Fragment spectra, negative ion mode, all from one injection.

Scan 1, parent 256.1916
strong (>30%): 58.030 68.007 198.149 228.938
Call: Composition C14H26NO3-; not identified further. This scan alone may not settle the call. The spectrum may be mixed. Elutes at 57 s. Energy setting: 30.

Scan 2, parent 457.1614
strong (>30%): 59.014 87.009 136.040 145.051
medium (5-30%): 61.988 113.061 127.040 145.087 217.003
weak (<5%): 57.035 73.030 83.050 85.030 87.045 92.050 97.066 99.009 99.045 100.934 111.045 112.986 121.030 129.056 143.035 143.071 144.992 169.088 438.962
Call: Formula candidates: C23H25N2O8- (score 0.69, explains 85%). Under C23H25N2O8-: main product ions: 145.087 C7H13O3-, 145.051 C6H9O4-, 143.071 C7H11O3-, 136.040 C7H6NO2-, 127.040 C6H7O3-, 113.061 C6H9O2-, 99.045 C5H7O2-, 97.066 C6H9O-, 87.009 C3H3O3-, 59.014 C2H3O2-, 57.035 C3H5O-. The spectrum may be mixed. Elutes at 56 s. Energy setting: 30.

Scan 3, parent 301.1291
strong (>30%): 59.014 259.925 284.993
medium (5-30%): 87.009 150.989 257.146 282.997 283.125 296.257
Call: Ion formula probably C14H21O7-. This scan alone may not settle the call. The spectrum may be mixed. Elutes at 56 s. Energy setting: 30.

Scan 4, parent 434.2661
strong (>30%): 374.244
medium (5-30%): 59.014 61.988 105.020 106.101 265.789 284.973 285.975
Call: Ion formula probably C23H36N3O5-. Elutes at 56 s. Energy setting: 30.

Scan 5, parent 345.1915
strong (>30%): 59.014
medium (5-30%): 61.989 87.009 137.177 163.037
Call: Ion formula probably C17H29O7-. (p = 0.85) The spectrum may be mixed. Elutes at 57 s. Energy setting: 30.
Annotated peaks: 59.014: C2H3O2-; 87.009: C3H3O3-

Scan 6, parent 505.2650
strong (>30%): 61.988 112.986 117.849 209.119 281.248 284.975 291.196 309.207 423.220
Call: Ion formula probably C24H41O11-. Elutes at 56 s. Energy setting: 30.

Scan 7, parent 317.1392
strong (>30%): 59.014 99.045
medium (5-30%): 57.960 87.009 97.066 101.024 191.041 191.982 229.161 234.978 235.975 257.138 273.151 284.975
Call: Ion formula probably C18H21O5-. This scan alone may not settle the call. (p = 0.83) The spectrum may be mixed. Elutes at 55 s. Energy setting: 30.
Annotated peaks: 59.014: C2H3O2-; 87.009: C3H3O3-; 97.066: C6H9O-; 99.045: C5H7O2-; 101.024: C4H5O3-; 229.161: C16H21O- loss of C2O4

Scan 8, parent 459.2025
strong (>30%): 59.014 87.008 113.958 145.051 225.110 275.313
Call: Ion formula probably C25H31O8-. (p = 0.78) The spectrum may be mixed. Elutes at 57 s. Energy setting: 30.
Annotated peaks: 59.014: C2H3O2-; 87.008: C3H3O3-; 145.051: C6H9O4-

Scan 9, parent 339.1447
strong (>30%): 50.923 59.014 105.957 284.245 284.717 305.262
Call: Ion formula probably C17H23O7-. This scan alone may not settle the call. The spectrum may be mixed. Elutes at 55 s. Energy setting: 30.

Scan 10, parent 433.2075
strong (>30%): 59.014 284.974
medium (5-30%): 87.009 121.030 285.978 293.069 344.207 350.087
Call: Ion formula probably C20H33O10-. This scan alone may not settle the call. Some main peaks are unassigned, so the spectrum may be mixed. The spectrum may be mixed. Elutes at 56 s. Energy setting: 30.

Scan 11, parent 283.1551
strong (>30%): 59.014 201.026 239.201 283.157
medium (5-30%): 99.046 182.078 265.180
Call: Ion formula probably C15H23O5-. This scan alone may not settle the call. The spectrum may be mixed. Elutes at 56 s. Energy setting: 30.

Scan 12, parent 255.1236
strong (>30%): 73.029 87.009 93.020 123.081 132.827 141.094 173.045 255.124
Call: Ion formula probably C13H19O5-. (p = 0.79) The spectrum may be mixed. Elutes at 57 s. Energy setting: 30.
Annotated peaks: 73.029: C3H5O2-; 87.009: C3H3O3-; 93.020: C2H5O4-; 123.081: C8H11O-; 173.045: C7H9O5- loss of C6H10; 255.124: precursor

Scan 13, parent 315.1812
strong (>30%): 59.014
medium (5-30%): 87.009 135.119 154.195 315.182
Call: Ion formula probably C16H27O6-. (p = 0.88) The spectrum may be mixed. Elutes at 57 s. Energy setting: 30.
Annotated peaks: 59.014: C2H3O2-; 87.009: C3H3O3-; 315.182: precursor

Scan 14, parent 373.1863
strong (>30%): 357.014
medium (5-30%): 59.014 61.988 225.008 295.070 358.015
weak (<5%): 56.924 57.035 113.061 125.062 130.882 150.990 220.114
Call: Composition C18H29O8-; not identified further. This ion alone may not settle the call. Some main peaks are unassigned, so the spectrum may be mixed. The spectrum may be mixed. Elutes at 56 s. Energy setting: 30.

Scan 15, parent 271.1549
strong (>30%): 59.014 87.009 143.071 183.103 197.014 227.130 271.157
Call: Ion formula probably C14H23O5-. (p = 0.67) The spectrum may be mixed. Elutes at 57 s. Energy setting: 30.
Annotated peaks: 59.014: C2H3O2-; 87.009: C3H3O3-; 143.071: C7H11O3-; 183.103: C10H15O3- loss of C4H8O2; 271.157: precursor

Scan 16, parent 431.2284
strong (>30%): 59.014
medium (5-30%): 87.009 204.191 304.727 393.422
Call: Ion formula probably C21H35O9-. (p = 0.74) The spectrum may be mixed. Elutes at 55 s. Energy setting: 30.
Annotated peaks: 59.014: C2H3O2-; 87.009: C3H3O3-

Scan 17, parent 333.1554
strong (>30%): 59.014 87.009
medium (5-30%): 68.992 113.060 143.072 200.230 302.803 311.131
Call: Ion formula probably C15H25O8-. (p = 0.62). Elutes at 56 s. Energy setting: 30.
Annotated peaks: 59.014: C2H3O2-; 87.009: C3H3O3-; 113.060: C6H9O2-; 143.072: C7H11O3-

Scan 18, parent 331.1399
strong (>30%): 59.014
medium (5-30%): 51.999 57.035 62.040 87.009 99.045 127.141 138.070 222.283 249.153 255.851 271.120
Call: Composition C15H23O8-; not identified further. This scan alone may not settle the call. (p = 0.96) The spectrum may be mixed. Elutes at 56 s. Energy setting: 30.
Annotated peaks: 57.035: C3H5O-; 59.014: C2H3O2-; 87.009: C3H3O3-; 99.045: C5H7O2-

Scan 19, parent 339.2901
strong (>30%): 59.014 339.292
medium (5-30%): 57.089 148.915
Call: Ion formula probably C21H39O3-. (p = 0.85) The spectrum may be mixed. Elutes at 57 s. Energy setting: 30.
Annotated peaks: 59.014: C2H3O2-; 339.292: precursor

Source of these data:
Species: Caenorhabditis elegans
MS platform: Thermo Orbitrap ID-X Tribrid
Material: whole worms (day 1 adults)
Medium: NGM plates with OP50, 51 mM NaCl
Genotype: osm-8(dr170) mutant
Method: negative mode lipidomics, C18
Time: day 1 adult
Sample metadata: sample source: C.Elegans tissue
Study: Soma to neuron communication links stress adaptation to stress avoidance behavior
